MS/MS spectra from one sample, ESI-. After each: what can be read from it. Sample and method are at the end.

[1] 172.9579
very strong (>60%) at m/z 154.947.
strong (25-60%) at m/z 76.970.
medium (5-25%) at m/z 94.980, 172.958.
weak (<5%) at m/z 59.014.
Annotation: Likely inorganic or metal-containing ion. RT 14.3 min. Collision energy 35.

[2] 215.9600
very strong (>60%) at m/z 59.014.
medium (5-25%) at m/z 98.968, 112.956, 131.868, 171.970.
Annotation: Neutral losses: CO2 to 171.970. RT 14.2 min. Collision energy 35.

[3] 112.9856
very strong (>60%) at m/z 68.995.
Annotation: [M-H]- of C2HF3O2, probably Trifluoroacetic acid, O=C(O)C(F)(F)F. Class: Carboxylic acids and derivatives. RT 14.2 min. Collision energy 35.
Ranked candidates for C2HF3O2 [M-H]-: Trifluoroacetic acid, O=C(O)C(F)(F)F, p=82%; something else, p=18%
Fragment ions: 68.995: CF3-

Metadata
Organism: Homo sapiens
Instrument: Thermo Orbitrap Fusion Lumos Tribrid
Preparation in this study: Metabolomics by HILIC and reversed-phase LC-MS on Orbitrap Fusion Lumos, positive and negative ionization modes.
Sample metadata: material: CAR-T cells; method: HILIC negative mode; treatment: rapamycin (mTOR inhibitor); health: leukemia, short-term responder to CD19 CAR T therapy
Dataset: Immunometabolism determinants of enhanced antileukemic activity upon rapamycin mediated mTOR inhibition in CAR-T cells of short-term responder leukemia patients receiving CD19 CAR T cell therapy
